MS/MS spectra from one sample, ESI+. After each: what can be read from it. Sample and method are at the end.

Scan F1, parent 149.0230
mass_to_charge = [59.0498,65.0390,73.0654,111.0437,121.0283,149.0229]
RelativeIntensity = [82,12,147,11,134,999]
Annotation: Composition C8H5O3+; not identified further. Retention 12.1 min.

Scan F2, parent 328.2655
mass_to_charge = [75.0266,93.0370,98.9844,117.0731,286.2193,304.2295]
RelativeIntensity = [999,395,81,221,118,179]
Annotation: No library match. Ranked ion formulas (unconfirmed): C19H38NOS+ (65% of fragment height). Top candidate: [M+H]+ of C19H37NOS. Precursor loses C3H6 to 286.2193. Retention 12.2 min.

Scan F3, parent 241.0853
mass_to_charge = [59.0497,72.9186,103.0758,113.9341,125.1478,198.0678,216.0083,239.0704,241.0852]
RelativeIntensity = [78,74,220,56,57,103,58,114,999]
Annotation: Composition C15H13O3+; not identified further. Retention 12.2 min.

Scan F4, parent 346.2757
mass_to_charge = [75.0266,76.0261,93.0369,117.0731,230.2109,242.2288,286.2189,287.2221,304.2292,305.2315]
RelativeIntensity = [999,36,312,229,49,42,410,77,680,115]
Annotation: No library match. Ranked ion formulas (unconfirmed): C19H40NO2S+ (77% of fragment height). Precursor loses C3H6 to 304.2292. Retention 12.2 min.

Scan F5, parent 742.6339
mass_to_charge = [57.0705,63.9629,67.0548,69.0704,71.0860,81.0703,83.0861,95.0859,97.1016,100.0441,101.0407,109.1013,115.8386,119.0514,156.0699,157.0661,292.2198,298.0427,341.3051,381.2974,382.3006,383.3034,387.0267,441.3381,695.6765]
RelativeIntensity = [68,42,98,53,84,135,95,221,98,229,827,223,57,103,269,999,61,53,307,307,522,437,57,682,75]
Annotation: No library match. No formula scored well. Low-mass fragments fit 109.1013 C8H13+, 97.1016 C7H13+, 95.0859 C7H11+, 83.0861 C6H11+, 81.0703 C6H9+, 71.0860 C5H11+, 67.0548 C5H7+, 57.0705 C4H9+. Retention 12.2 min.

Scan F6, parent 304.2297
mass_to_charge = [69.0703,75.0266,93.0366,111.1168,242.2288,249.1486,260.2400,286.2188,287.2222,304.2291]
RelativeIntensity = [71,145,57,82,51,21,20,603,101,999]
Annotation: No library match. Ranked ion formulas (unconfirmed): C16H34NO2S+ (71% of fragment height). Top candidate: [M+H]+ of C16H33NO2S. Low-mass fragments fit 111.1168 C8H15+, 69.0703 C5H9+. Retention 12.2 min.

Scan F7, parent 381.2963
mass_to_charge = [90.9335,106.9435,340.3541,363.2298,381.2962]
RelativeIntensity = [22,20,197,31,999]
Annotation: Composition C21H42NaO4+; not identified further. This ion alone may not settle the call. Retention 12.3 min.

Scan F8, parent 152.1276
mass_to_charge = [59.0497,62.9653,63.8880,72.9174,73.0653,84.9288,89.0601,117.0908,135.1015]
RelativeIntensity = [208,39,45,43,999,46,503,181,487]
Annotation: Main product ions: 135.1015 C6H15O3+, 89.0601 C4H9O2+, 73.0653 C4H9O+. [M+NH4]+ of C6H14O3, probably 2-(2-Ethoxyethoxy)ethanol, CCOCCOCCO. Class: Organooxygen compounds. Confidence 0.81. Retention 12.3 min.
Ranked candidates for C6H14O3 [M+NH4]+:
- 2-(2-Ethoxyethoxy)ethanol, CCOCCOCCO 0.81
- none of these 0.19

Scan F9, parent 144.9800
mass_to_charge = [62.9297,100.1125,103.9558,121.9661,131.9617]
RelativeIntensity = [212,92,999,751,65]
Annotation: Likely inorganic or metal-containing ion. Confidence 0.80. Retention 12.3 min.

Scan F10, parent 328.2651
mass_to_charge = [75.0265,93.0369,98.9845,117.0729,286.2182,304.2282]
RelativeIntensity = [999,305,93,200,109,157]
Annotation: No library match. Ranked ion formulas (unconfirmed): C19H38NOS+ (55% of fragment height). Precursor loses C3H6 to 286.2182. Retention 12.3 min.

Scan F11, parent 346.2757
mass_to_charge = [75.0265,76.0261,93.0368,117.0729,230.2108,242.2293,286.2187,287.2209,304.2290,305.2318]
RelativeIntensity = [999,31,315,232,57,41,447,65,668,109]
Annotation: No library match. Ranked ion formulas (unconfirmed): C19H40NO2S+ (76% of fragment height). Precursor loses C3H6 to 304.2290. Retention 12.4 min.

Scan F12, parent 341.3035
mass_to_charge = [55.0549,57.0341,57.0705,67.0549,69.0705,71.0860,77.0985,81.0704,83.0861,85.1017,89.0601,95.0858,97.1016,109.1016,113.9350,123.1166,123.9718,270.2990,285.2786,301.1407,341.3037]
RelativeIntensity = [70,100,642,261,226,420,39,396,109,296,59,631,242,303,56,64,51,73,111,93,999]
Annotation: Likely the lipid MG 18:0 (C21H42O4, [M+H-H2O]+). Confidence 0.80. Retention 12.4 min.

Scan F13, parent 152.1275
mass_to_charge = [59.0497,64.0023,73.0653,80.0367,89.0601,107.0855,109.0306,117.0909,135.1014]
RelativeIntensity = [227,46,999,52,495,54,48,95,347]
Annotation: Fragments: 89.0601 C4H9O2+, 73.0653 C4H9O+. [M+NH4]+ of C6H14O3, probably 2-(2-Ethoxyethoxy)ethanol, CCOCCOCCO. Class: Organooxygen compounds. Confidence 0.81. Retention 12.4 min.
Ranked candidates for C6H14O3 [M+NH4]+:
- 2-(2-Ethoxyethoxy)ethanol, CCOCCOCCO 0.81
- none of these 0.19

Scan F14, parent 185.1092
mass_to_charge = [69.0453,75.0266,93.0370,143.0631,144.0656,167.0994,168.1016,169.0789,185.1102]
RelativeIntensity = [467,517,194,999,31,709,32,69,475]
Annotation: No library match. No formula scored well. Precursor loses H2O to 167.0994, C3H6 to 143.0631. Retention 12.5 min.

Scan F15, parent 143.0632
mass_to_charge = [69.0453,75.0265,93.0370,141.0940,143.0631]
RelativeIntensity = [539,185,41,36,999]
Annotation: C6H11N2S+; most likely C6H10N2S as [M+H]+. No structure assigned. A better scan would help confirm this. Confidence 0.81. Retention 12.6 min.
Ranked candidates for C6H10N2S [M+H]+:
- 3-imidazol-1-ylpropane-1-thiol, SCCCn1ccnc1 0.23
- none of these 0.77

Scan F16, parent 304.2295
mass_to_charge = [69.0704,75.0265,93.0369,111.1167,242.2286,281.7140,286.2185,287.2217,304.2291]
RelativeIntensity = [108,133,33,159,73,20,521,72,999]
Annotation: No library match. Ranked ion formulas (unconfirmed): C16H34NO2S+ (59% of fragment height). Top candidate: [M+H]+ of C16H33NO2S. Low-mass fragments fit 111.1167 C8H15+, 69.0704 C5H9+. Retention 12.6 min.

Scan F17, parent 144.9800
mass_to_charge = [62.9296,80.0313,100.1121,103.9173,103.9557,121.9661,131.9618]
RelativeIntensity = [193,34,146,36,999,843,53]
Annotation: Likely inorganic or metal-containing ion. Confidence 0.80. Retention 12.7 min.

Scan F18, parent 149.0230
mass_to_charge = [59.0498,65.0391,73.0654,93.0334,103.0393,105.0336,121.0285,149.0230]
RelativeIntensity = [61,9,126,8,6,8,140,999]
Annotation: Fragment formulas: 121.0285 C7H5O2+, 93.0334 C6H5O+, 65.0391 C5H5+. Composition C8H5O3+; not identified further. Retention 12.7 min.

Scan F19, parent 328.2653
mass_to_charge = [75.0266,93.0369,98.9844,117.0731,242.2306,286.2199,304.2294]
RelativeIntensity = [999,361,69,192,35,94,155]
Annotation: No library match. Ranked ion formulas (unconfirmed): C19H38NOS+ (64% of fragment height). Retention 12.7 min.

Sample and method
Listed for the study as a whole: Bacteria, Fungi
Instrument: Q Exactive Plus
Material: building material coupon swab
Setting: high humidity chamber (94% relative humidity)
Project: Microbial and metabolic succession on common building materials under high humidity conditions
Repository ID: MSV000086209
